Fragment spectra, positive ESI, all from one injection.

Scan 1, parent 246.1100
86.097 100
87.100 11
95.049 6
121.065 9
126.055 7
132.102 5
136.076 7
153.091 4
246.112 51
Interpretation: Candidate ion formulas, none certain: C7H21NO6P+, score 0.74. If C7H21NO6P+: fragments: 132.102 C6H14NO2+, 126.055 C6H8NO2+, 95.049 C6H7O+, 86.097 C5H12N+. Retention 1.7 min.

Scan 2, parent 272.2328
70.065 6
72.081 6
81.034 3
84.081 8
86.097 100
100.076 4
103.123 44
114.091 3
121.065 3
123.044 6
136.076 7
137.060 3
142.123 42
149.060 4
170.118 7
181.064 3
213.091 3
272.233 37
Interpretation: Ion formula probably C14H30N3O2+. A better scan would help confirm this. Estimated probability 0.63. Retention 1.7 min.
Assigned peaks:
70.065 C4H8N+
72.081 C4H10N+
84.081 C5H10N+
86.097 C5H12N+
103.123 C5H15N2+
123.044 C7H7O2+
136.076 C8H10NO+
142.123 C8H16NO+
149.060 C9H9O2+
170.118 C9H16NO2+
272.233 precursor

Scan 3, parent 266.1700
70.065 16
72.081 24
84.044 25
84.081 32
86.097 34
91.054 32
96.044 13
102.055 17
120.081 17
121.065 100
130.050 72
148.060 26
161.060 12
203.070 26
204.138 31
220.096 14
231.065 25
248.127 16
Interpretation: Low-mass fragments fit 120.081 C8H10N+, 102.055 C4H8NO2+, 91.054 C7H7+, 86.097 C5H12N+, 84.081 C5H10N+, 72.081 C4H10N+, 70.065 C4H8N+. Possible markers: 120.081 (phenylalanine immonium), 91.054 (benzyl or tropylium), 86.097 (leucine or isoleucine immonium). Retention 1.9 min.

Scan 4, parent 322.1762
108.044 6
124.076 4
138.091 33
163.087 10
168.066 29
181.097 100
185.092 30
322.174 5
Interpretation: Candidate ion formulas, none certain: C16H24N3O4+, score 0.90. Top candidate: [M+H]+ of C16H23N3O4. If C16H24N3O4+: fragments: 185.092 C8H13N2O3+, 181.097 C9H13N2O2+, 168.066 C8H10NO3+, 163.087 C9H11N2O+, 138.091 C8H12NO+, 108.044 C6H6NO+. Retention 1.8 min.

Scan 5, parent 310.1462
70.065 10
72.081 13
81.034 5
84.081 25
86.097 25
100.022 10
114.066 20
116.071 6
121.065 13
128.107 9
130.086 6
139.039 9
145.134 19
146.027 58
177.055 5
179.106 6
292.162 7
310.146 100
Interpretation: Candidate ion formulas, none certain: C16H24NO3S+, score 0.18. Low-mass fragments fit 116.071 C5H10NO2+, 86.097 C5H12N+, 84.081 C5H10N+, 81.034 C5H5O+, 72.081 C4H10N+, 70.065 C4H8N+. Possible markers: 86.097 (leucine or isoleucine immonium), 84.081 (lysine or pipecolate immonium), 70.065 (proline immonium). Retention 1.7 min.

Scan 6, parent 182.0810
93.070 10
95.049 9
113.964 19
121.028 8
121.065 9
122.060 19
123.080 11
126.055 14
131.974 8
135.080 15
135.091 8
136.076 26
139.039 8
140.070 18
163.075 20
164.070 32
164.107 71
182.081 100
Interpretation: Composition C9H12NO3+; not identified further. Estimated probability 0.99. Retention 1.8 min.
Chance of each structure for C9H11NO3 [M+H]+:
CC(=O)NC1=CC(C)(O)C=CC1=O (0.14)
other (0.86)
Assigned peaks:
93.070 C7H9+ loss of C2H3NO3
95.049 C6H7O+ loss of C3H5NO2
121.028 C7H5O2+ loss of C2H7NO
121.065 C8H9O+ loss of CH3NO2
122.060 C7H8NO+ loss of C2H4O2
123.080 C8H11O+ loss of CHNO2
126.055 C6H8NO2+ loss of C3H4O
136.076 C8H10NO+ loss of CH2O2
139.039 C7H7O3+ loss of C2H5N
140.070 C7H10NO2+ loss of C2H2O
164.070 C9H10NO2+ loss of H2O
182.081 precursor

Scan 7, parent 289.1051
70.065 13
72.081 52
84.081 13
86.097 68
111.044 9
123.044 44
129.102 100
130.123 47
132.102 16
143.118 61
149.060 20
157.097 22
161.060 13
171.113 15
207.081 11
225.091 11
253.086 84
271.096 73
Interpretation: Mass differences fit H2O to 271.096. Low-mass fragments fit 86.097 C5H12N+, 84.081 C5H10N+, 72.081 C4H10N+, 70.065 C4H8N+. Possible markers: 86.097 (leucine or isoleucine immonium). Retention 1.8 min.

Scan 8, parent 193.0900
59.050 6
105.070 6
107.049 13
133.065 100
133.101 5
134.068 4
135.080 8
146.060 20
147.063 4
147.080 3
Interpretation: Low-mass fragments fit 133.101 C10H13+, 59.050 C3H7O+. Retention 1.8 min.

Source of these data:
Organism or sample type: Homo sapiens
Acquired on: Q Exactive
Preparation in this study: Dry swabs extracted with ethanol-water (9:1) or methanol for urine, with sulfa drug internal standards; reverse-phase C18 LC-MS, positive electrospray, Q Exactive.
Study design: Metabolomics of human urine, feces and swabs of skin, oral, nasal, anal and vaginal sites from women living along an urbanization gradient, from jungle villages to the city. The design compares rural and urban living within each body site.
This injection: extract: ethanol-water (9:1); clinical group: healthy; method: C18 positive ESI, Q Exactive; material: feces
Dataset: Amerindians UrbanizationGradient
